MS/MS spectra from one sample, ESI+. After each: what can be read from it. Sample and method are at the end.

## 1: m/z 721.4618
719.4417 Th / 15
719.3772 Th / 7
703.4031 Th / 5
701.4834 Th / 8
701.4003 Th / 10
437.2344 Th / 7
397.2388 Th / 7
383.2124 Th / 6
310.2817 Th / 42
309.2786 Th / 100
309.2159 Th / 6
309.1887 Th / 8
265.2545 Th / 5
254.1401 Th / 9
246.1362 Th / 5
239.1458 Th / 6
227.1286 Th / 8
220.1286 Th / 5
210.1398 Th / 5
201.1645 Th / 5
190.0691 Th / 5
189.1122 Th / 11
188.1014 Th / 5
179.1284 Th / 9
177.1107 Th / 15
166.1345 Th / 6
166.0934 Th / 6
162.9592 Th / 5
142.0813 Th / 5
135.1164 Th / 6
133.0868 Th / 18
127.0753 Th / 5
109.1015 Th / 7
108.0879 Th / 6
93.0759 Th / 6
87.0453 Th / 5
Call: By mass alone: 135.1164 C10H15+, 133.0868 C6H13O3+, 109.1015 C8H13+. Possible markers: 133.0868 (polyethylene glycol unit). Retention 6.1 min.

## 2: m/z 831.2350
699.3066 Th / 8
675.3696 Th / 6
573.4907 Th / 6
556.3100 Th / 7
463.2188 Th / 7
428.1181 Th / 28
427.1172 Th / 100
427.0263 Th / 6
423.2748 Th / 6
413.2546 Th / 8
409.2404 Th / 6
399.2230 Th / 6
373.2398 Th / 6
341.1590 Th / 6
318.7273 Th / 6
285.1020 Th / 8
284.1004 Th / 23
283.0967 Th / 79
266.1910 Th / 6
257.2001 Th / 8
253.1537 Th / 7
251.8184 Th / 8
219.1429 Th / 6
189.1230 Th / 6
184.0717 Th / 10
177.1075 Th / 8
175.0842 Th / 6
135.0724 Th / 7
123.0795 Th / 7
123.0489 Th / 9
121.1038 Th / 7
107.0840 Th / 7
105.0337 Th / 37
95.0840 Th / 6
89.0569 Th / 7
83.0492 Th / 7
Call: C48H40NaO12+; most likely C24H20O6 as [2M+Na]+. No structure assigned. This ion alone may not settle the call. Confidence 0.72. Retention 6.4 min.
Peak assignments: m/z 283.0967 C17H15O4+; m/z 123.0795 C8H11O+; m/z 105.0337 C7H5O+; m/z 83.0492 C5H7O+

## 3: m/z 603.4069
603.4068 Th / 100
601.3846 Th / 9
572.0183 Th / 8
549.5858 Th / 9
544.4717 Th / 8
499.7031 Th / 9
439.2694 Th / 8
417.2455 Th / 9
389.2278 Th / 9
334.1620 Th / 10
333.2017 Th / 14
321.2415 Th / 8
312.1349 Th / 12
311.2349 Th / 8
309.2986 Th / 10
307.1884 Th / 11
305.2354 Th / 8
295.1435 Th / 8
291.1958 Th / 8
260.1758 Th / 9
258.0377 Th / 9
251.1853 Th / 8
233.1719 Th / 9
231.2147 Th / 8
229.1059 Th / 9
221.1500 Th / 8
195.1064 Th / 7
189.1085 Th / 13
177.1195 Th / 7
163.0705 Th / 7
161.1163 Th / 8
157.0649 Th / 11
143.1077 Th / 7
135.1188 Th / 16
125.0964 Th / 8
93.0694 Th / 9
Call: Tentative composition C30H60NaO10+. This ion alone may not settle the call. Retention 7.0 min.

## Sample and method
Organism: Homo sapiens
MS platform: maXis
Extract: methanol 100%
Time: clinic visit
Clinical group: transplant recipients, chronic illness
Side: Left
Treatment: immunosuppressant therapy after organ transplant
Material: face skin swab
Method: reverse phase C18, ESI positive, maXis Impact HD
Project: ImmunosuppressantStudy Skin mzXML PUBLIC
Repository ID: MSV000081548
